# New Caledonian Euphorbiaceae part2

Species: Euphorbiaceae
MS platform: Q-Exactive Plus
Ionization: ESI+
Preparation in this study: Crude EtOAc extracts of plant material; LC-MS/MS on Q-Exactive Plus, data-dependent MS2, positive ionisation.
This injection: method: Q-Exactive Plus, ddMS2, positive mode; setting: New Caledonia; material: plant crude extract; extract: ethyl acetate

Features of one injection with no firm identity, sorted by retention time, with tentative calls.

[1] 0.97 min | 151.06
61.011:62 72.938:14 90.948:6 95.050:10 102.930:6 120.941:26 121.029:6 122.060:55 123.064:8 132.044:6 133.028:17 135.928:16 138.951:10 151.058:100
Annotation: No confident match or formula.

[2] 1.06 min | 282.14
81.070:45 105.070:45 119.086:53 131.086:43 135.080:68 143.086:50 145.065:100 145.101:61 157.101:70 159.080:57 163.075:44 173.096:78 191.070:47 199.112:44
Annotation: Small ions: 81.070 C6H9+.

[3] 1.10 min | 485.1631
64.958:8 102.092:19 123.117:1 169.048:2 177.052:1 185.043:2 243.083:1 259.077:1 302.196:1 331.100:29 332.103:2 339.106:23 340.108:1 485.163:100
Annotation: Small ions: 102.092 C5H12NO+.

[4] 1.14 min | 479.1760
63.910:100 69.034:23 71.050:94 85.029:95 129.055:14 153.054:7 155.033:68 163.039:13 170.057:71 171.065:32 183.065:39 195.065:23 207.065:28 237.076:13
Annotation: Small ions: 129.055 C6H9O3+, 85.029 C4H5O2+, 71.050 C4H7O+, 69.034 C4H5O+.

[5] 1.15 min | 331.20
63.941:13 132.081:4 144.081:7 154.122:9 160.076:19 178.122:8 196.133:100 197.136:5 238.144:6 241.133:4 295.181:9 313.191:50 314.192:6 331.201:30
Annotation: Small ions: 160.076 C10H10NO+, 144.081 C10H10N+.

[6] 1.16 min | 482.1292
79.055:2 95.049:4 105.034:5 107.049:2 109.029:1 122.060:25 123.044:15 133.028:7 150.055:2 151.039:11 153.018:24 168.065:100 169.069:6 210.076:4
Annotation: Small ions: 168.065 C8H10NO3+, 123.044 C7H7O2+, 122.060 C7H8NO+.

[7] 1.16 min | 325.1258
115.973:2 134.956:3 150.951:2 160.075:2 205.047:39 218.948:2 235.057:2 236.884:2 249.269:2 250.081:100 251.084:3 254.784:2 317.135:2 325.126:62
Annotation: Not annotated.

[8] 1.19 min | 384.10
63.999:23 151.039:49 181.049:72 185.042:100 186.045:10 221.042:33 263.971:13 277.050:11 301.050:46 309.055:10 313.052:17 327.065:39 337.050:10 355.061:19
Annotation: Small ions: 151.039 C8H7O3+.

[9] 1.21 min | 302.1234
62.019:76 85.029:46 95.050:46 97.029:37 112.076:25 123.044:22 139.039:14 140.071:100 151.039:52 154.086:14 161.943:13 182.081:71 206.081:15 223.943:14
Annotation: Small ions: 151.039 C8H7O3+, 140.071 C7H10NO2+, 139.039 C7H7O3+, 123.044 C7H7O2+, 112.076 C6H10NO+, 97.029 C5H5O2+, 95.050 C6H7O+, 85.029 C4H5O2+.

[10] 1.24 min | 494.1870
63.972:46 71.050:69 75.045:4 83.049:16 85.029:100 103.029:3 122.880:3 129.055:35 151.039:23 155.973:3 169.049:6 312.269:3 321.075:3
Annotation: Small ions: 129.055 C6H9O3+, 85.029 C4H5O2+, 83.049 C5H7O+, 71.050 C4H7O+.

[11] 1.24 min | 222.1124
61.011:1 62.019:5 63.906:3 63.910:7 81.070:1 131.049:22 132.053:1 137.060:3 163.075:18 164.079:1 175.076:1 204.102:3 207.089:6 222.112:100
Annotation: No annotation.

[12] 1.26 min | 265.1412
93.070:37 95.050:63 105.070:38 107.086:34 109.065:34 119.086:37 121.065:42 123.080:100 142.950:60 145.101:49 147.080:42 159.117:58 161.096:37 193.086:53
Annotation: Small ions: 123.080 C8H11O+, 109.065 C7H9O+, 107.086 C8H11+, 95.050 C6H7O+, 93.070 C7H9+.

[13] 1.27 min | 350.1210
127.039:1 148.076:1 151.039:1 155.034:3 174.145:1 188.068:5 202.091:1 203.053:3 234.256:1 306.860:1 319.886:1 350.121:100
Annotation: Small ions: 127.039 C6H7O3+.

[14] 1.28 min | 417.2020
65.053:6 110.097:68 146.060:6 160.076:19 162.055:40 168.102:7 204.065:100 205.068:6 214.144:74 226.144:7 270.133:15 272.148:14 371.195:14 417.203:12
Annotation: Small ions: 160.076 C10H10NO+, 110.097 C7H12N+.

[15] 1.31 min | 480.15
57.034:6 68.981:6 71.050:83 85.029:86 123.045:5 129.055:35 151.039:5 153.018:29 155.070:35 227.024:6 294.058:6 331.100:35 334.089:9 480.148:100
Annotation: Small ions: 129.055 C6H9O3+, 123.045 C7H7O2+, 85.029 C4H5O2+, 71.050 C4H7O+.

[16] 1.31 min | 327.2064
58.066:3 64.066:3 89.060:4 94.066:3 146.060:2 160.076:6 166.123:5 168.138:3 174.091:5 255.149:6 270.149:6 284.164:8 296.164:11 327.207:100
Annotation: Small ions: 174.091 C11H12NO+, 168.138 C10H18NO+, 166.123 C10H16NO+, 160.076 C10H10NO+, 94.066 C6H8N+, 89.060 C4H9O2+.

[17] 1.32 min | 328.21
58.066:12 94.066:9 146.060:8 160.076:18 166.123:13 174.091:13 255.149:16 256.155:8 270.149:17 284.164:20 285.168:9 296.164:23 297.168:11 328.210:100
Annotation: Ion C20H27N2O2+, likely [M+H]+ of C20H26N2O2; structure open. The selected precursor is its M+1 isotope peak. (p = 0.77)

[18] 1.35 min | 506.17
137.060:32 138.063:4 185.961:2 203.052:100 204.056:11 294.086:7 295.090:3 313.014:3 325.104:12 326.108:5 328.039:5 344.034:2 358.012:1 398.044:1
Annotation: [M+Na]+ of C23H30O11; a weak lead is Hovetrichoside A, COc1cc(C(CO)C(OC2OC(CO)C(O)C(O)C2O)c2ccc(O)c(OC)c2)ccc1O or something close to it. The selected precursor is its M+1 isotope peak. (p = 0.51)

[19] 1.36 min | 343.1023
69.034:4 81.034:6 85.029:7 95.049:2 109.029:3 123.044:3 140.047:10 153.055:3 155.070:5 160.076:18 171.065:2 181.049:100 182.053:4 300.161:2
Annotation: Small ions: 160.076 C10H10NO+, 155.070 C8H11O3+, 85.029 C4H5O2+, 81.034 C5H5O+.

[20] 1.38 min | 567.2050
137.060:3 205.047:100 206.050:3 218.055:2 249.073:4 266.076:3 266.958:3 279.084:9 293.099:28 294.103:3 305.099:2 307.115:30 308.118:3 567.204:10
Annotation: Not annotated.

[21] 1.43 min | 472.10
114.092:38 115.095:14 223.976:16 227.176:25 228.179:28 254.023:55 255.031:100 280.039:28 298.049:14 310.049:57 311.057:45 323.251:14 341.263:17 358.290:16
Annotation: Small ions: 114.092 C6H12NO+.

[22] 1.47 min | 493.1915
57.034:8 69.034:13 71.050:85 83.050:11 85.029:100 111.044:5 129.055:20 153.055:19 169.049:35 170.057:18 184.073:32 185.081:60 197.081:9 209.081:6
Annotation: Small ions: 153.055 C8H9O3+, 129.055 C6H9O3+, 111.044 C6H7O2+, 85.029 C4H5O2+, 83.050 C5H7O+, 71.050 C4H7O+, 69.034 C4H5O+.

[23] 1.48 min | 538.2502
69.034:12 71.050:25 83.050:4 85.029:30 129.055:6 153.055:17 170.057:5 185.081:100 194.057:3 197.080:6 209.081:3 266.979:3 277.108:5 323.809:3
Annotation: Small ions: 153.055 C8H9O3+, 129.055 C6H9O3+, 85.029 C4H5O2+, 71.050 C4H7O+, 69.034 C4H5O+.

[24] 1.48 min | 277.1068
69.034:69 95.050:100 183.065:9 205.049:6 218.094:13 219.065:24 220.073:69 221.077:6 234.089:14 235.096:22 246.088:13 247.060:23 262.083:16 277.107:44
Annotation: Small ions: 95.050 C6H7O+, 69.034 C4H5O+.

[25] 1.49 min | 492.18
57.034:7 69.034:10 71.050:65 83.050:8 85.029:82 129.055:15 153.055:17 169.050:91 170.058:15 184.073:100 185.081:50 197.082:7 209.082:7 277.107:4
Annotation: Small ions: 169.050 C8H9O4+, 153.055 C8H9O3+, 129.055 C6H9O3+, 85.029 C4H5O2+, 83.050 C5H7O+.

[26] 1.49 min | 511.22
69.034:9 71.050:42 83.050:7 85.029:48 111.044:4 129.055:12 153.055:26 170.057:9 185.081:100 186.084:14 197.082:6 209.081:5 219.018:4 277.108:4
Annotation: Ion C21H36NO13+, likely [M+NH4]+ of C21H32O13; structure open. The selected precursor is its M+1 isotope peak. (p = 0.73)

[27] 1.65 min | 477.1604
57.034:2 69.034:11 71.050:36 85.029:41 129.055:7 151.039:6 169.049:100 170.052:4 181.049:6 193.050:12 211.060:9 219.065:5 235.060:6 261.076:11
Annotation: Small ions: 151.039 C8H7O3+, 129.055 C6H9O3+, 85.029 C4H5O2+, 71.050 C4H7O+, 69.034 C4H5O+.

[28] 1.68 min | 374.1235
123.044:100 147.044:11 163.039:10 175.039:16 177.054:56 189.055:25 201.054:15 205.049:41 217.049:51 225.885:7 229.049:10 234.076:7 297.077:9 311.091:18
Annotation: Small ions: 123.044 C7H7O2+.

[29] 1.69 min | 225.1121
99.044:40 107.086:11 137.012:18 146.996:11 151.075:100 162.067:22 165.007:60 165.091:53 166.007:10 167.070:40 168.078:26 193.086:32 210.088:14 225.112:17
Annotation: Small ions: 107.086 C8H11+, 99.044 C5H7O2+.
